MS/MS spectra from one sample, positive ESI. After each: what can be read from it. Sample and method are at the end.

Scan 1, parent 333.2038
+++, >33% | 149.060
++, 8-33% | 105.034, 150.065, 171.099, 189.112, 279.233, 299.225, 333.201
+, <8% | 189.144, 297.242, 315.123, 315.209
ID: Best ion formula, uncertain: C18H30NaO4+. Another ion of the same compound would help confirm this. Confidence 0.83. Elutes at 302 s.
Assigned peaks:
- 105.034 C7H5O+
- 149.060 C9H9O2+
- 171.099 C7H16NaO3+
- 189.112 C9H17O4+
- 333.201 C18H30NaO4+ precursor

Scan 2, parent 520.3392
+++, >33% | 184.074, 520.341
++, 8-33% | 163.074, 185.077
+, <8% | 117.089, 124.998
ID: Tentatively the lipid LPC 18:2 (C26H50NO7P, [M+H]+). Confidence 0.57. Elutes at 345 s.
Assigned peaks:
- 163.074 C10H11O2+
- 184.074 C5H15NO4P+
- 520.341 C26H51NO7P+ precursor

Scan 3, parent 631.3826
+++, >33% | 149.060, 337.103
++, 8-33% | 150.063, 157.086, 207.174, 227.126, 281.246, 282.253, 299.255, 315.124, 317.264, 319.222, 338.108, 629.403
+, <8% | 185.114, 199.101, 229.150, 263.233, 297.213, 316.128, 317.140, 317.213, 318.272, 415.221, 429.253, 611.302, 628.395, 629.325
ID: No confident formula. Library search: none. Elutes at 334 s.

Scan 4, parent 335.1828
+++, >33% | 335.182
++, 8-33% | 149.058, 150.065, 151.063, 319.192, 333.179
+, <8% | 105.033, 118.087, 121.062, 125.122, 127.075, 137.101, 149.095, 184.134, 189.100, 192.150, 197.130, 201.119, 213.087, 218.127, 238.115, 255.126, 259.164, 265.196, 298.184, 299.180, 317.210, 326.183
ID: Best ion formula, uncertain: C17H28NaO5+. Another ion of the same compound would help confirm this. Elutes at 232 s.

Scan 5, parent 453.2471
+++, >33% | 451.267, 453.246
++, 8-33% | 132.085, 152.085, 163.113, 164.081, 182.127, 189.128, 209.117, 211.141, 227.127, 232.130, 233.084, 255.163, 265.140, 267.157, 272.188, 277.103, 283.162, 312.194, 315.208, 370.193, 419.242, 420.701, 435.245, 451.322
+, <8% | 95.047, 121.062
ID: Low-mass fragments fit 163.113 C11H15O+. No confident formula. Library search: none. Elutes at 286 s.

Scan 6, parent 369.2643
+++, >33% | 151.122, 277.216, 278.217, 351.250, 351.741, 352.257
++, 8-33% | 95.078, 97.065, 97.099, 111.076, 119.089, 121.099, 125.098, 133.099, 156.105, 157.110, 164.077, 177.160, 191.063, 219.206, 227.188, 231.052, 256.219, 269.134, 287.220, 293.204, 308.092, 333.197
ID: Composition C21H37O5+; not identified further. Some main peaks are unassigned, so the spectrum may be mixed. Elutes at 353 s.

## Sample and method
Source: Homo sapiens
MS platform: maXis
Preparation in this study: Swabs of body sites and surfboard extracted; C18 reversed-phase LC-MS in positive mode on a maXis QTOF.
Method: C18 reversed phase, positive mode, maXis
Material: skin swab: Naval
Title: Surferbiome Ireland
